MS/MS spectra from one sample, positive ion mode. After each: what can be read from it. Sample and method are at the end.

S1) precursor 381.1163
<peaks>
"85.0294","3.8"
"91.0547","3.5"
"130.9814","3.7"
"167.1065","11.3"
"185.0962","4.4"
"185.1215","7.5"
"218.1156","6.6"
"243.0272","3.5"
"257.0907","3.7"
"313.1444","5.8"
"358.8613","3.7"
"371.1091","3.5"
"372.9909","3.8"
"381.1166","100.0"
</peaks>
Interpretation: Ion formula C16H22NaO9+; adduct and structure open. Another ion of the same compound would help confirm this. Eluted at 1.6 min.

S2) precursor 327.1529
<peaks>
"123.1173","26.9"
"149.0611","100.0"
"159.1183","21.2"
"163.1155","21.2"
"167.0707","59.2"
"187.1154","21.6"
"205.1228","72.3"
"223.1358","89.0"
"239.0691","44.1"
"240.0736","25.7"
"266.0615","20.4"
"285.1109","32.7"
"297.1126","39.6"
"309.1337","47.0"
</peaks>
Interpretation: Fragments with one fitting formula: 123.1173 C9H15+. Eluted at 1.9 min.

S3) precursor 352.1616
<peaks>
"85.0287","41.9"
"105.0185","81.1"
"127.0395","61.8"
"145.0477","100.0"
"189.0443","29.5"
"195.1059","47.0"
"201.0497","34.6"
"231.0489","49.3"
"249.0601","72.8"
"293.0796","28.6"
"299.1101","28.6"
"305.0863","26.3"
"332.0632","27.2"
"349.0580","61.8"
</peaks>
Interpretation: Ion formula C14H26NO9+; adduct and structure open. This scan alone may not settle the call. Much of the strong signal is not assigned to this ion. Eluted at 2.0 min.

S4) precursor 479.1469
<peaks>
"146.8655","6.6"
"147.0438","6.5" = C9H7O2+
"147.0688","6.5"
"231.1142","7.0"
"243.0034","7.6"
"251.0683","100.0"
"252.0756","27.9"
"269.0762","19.0" = C14H14NaO4+
"270.0658","7.0"
"270.0795","7.2"
"307.0991","6.5"
"316.1190","7.6"
"318.0688","8.3"
"439.7716","7.4"
</peaks>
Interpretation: Ion formula C28H24NaO6+; adduct and structure open. This scan alone may not settle the call. Eluted at 2.3 min.

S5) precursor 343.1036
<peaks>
"85.0317","2.6"
"97.0301","2.3"
"127.0408","4.3"
"140.0479","2.6"
"145.0535","2.9"
"155.0724","6.7"
"163.0780","1.9"
"171.0623","2.4"
"181.0504","100.0" = C9H9O4+ loss of C6H10O5
"182.0531","9.7"
"199.0609","8.3" = C9H11O5+ loss of C6H8O4
"243.1725","2.4"
"325.0911","13.8" = C15H17O8+ loss of H2O
"343.1025","17.2" = C15H19O9+ precursor
</peaks>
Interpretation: Ion formula probably C15H19O9+. Possibly formed in the source. Eluted at 2.3 min.

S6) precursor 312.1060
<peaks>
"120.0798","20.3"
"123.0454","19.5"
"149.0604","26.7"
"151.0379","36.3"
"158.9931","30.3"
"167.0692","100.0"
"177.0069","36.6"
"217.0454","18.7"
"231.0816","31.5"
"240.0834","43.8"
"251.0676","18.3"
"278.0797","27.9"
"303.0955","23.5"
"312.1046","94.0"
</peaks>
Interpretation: Not annotated. Eluted at 2.4 min.

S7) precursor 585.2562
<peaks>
"147.0434","7.6" = C9H7O2+
"164.0828","6.0"
"167.0700","100.0" = C9H11O3+
"168.0746","8.4"
"177.0523","7.7"
"179.0756","7.1"
"193.0881","15.3"
"237.1153","8.6"
"251.1262","11.0" = C14H19O4+
"388.1875","5.8"
"405.1924","50.8" = C22H29O7+ loss of C6H12O6
"406.1985","11.1"
"423.1676","7.4" = C21H27O9+ loss of C7H14O4
"423.2053","19.2"
</peaks>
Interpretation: Ion C28H41O13+, likely [M+H]+ of C28H40O13; structure open. Eluted at 2.4 min.
Possible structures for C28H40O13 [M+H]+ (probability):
COc1cc(CC(CO)C(COC2OC(CO)C(O)C(O)C2O)Cc2cc(OC)c(O)c(OC)c2)cc(OC)c1O 0.20
COc1cc(CC(CO)C(CO)Cc2cc(OC)c(OC3OC(CO)C(O)C(O)C3O)c(OC)c2)cc(OC)c1O 0.05
something else 0.75

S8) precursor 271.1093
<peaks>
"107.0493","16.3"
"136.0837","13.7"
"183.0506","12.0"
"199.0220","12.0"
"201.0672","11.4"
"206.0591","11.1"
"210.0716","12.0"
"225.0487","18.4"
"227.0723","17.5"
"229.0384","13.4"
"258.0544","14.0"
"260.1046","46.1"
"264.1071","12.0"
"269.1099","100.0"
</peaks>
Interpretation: Ion formula probably C15H20KO2+. Another ion of the same compound would help confirm this. Much of the strong signal is not assigned to this ion. Eluted at 2.6 min.

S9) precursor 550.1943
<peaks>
"147.0432","9.7" = C9H7O2+
"175.0388","23.6" = C10H7O3+
"177.0554","15.4" = C10H9O3+
"179.0724","10.2"
"205.0494","39.7" = C11H9O4+
"206.0574","10.9"
"207.0650","100.0" = C11H11O4+
"208.0690","12.8"
"334.0948","10.5"
"352.1019","15.1" = C16H18NO8+ loss of C10H14O4
"355.1110","8.3"
"403.1356","7.3" = C21H23O8+ loss of C5H9NO4
"527.0000","6.1"
"547.1652","6.0"
</peaks>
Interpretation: Ion C26H32NO12+, likely [M+H]+ of C26H31NO12; structure open. Eluted at 2.7 min.
Possible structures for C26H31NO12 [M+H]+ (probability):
COc1cc(C(O)C(CO)Oc2c(OC)cc(C=CC(=O)NC(CCC(=O)O)C(=O)O)cc2OC)ccc1O (in silico) 0.15
something else 0.85

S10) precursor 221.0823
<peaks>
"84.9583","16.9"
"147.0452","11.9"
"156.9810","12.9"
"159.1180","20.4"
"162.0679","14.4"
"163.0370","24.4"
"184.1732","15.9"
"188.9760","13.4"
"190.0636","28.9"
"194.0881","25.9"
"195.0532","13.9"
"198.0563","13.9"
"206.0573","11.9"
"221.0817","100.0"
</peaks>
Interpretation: Ion formula C12H13O4+; adduct and structure open. This scan alone may not settle the call. Eluted at 3.6 min.

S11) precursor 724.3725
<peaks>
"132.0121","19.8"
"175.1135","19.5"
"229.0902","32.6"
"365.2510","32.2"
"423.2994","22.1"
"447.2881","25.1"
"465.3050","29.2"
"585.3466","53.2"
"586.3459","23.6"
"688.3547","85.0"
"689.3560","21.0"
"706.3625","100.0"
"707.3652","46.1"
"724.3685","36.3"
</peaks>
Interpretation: Mass differences fit H2O to 706.3625, 2 H2O to 688.3547. Eluted at 4.2 min.

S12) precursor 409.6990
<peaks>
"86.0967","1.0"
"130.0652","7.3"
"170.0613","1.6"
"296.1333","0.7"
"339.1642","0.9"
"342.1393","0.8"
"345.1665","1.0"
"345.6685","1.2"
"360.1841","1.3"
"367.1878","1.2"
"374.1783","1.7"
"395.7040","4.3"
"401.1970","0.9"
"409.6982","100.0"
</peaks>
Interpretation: Fragments with one fitting formula: 130.0652 C9H8N+, 86.0967 C5H12N+. Commonly read as 130.0652 (indole methylene), though other structures fit. Eluted at 4.7 min.

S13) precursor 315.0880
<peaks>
"149.0597","24.5" = C9H9O2+ loss of C8H6O4
"150.0672","6.9"
"201.0570","4.4"
"229.0952","6.7"
"244.0370","5.7"
"254.0547","17.3"
"263.0320","6.3"
"271.0588","6.6" = C15H11O5+ loss of C2H4O
"281.8824","4.9"
"282.0523","15.5"
"283.0254","4.4"
"295.9150","4.6"
"300.0624","13.3"
"315.0863","100.0" = C17H15O6+ precursor
</peaks>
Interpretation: Ion formula probably C17H15O6+. Eluted at 4.8 min.

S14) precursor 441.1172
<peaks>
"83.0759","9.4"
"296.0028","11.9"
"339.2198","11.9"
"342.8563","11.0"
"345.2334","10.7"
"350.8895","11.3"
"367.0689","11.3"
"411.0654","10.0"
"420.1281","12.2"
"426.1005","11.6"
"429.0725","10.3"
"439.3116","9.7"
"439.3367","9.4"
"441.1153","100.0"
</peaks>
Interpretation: Ion formula probably C21H22NaO9+. This scan alone may not settle the call. Eluted at 5.7 min.

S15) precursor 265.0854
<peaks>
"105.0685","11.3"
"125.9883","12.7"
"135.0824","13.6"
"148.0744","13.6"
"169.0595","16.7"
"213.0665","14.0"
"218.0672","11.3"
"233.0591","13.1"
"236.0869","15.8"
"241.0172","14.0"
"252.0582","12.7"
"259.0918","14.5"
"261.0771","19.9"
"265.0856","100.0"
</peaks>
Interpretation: Ion formula C15H14NaO3+; adduct and structure open. Another ion of the same compound would help confirm this. Eluted at 6.1 min.

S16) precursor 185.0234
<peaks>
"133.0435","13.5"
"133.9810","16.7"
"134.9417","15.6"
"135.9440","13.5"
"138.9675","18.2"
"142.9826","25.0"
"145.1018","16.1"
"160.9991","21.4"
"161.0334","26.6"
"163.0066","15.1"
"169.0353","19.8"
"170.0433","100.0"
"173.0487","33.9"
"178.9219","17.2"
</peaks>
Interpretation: Not annotated. Eluted at 6.3 min.

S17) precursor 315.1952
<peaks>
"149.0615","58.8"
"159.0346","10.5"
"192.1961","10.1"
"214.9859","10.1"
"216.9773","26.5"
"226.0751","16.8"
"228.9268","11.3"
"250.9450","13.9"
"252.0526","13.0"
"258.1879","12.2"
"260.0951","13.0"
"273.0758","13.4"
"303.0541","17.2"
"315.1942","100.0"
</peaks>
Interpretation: Ion formula probably C18H28NaO3+. Another ion of the same compound would help confirm this. Much of the strong signal is not assigned to this ion. Eluted at 6.4 min.

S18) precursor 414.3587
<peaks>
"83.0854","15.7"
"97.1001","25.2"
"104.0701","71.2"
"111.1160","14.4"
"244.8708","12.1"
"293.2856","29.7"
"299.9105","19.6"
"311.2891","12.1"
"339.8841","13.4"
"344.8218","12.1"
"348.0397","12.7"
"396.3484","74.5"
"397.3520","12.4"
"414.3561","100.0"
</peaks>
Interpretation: Ion formula C24H48NO4+; adduct and structure open. Eluted at 9.8 min.

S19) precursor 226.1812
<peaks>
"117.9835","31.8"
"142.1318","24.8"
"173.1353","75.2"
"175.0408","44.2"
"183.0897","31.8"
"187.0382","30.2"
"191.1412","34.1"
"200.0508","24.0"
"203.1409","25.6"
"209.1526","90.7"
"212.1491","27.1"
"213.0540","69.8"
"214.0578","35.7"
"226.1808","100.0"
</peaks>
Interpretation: Ion formula probably C13H24NO2+. Much of the strong signal is not assigned to this ion. Eluted at 10.0 min.

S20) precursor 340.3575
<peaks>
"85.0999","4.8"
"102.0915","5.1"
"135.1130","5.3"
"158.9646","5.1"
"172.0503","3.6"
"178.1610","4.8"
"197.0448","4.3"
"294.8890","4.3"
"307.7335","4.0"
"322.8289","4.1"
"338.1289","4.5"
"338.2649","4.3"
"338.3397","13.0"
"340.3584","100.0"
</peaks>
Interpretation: Ion formula probably C22H46NO+. Eluted at 12.2 min.

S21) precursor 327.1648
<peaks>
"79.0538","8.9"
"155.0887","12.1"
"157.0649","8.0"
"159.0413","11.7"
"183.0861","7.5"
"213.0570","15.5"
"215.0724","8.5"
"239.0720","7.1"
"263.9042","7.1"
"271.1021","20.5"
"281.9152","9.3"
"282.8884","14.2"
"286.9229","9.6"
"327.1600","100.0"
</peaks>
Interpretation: Mass differences fit C4H8 to 271.1021. Eluted at 15.0 min.

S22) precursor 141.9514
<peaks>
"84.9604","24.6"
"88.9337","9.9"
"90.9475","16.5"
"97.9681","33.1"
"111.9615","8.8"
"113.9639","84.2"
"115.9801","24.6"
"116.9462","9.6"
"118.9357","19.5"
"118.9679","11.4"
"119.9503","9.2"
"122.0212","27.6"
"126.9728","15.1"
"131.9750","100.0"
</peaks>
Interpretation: Likely inorganic or metal-containing ion. This scan alone may not settle the call. Eluted at 15.0 min.

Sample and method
Species: Citrus sinensis
MS platform: maXis 4G
Preparation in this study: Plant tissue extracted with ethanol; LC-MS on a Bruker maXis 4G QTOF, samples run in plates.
Material: Budwood
Health: Survivor
Strain: Hamlin
Genotype: rootstock: Swingle
Hlb disease rating: 1.5
Project: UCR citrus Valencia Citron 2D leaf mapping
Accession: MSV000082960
